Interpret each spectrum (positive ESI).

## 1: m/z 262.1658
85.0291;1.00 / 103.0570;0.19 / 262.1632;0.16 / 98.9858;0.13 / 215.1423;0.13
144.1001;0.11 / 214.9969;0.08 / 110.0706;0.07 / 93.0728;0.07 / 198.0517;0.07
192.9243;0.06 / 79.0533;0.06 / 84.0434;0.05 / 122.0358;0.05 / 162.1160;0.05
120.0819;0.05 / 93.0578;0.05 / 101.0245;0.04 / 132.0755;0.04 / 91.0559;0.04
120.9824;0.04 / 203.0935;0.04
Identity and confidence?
The ion is C12H24NO5+. A better scan would help confirm this. Retention time: 0.6 min.
Peak assignments: 203.0935 = C9H15O5+ (loss of C3H9N); 162.1160 = C7H16NO3+ (loss of C5H8O2); 120.0819 = C8H10N+ (loss of C4H14O5); 103.0570 = C8H7+ (loss of C4H17NO5); 101.0245 = C4H5O3+ (loss of C8H19NO2); 91.0559 = C7H7+ (loss of C5H17NO5); 85.0291 = C4H5O2+ (loss of C8H19NO3); 84.0434 = C4H6NO+ (loss of C8H18O4); 79.0533 = C6H7+ (loss of C6H17NO5)

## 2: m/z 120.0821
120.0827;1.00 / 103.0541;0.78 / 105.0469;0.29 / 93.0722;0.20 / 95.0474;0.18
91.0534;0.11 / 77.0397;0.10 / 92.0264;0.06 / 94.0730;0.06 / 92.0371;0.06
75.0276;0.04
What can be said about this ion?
The ion is C8H10N+. A better scan would help confirm this. Retention time: 0.5 min.
Peak assignments: 120.0827 = C8H10N+ (precursor); 103.0541 = C8H7+ (loss of NH3); 93.0722 = C7H9+ (loss of HCN); 91.0534 = C7H7+ (loss of CH3N); 77.0397 = C6H5+ (loss of C2H5N)

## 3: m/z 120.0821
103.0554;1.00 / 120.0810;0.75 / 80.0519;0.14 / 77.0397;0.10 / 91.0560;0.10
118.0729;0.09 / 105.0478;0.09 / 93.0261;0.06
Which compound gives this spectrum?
The ion is C8H10N+. A better scan would help confirm this. Retention time: 0.6 min.
Peak assignments: 120.0810 = C8H10N+ (precursor); 103.0554 = C8H7+ (loss of NH3); 91.0560 = C7H7+ (loss of CH3N); 80.0519 = C5H6N+ (loss of C3H4); 77.0397 = C6H5+ (loss of C2H5N)

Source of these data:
Sample origin: Mus musculus
MS platform: maXis
Sample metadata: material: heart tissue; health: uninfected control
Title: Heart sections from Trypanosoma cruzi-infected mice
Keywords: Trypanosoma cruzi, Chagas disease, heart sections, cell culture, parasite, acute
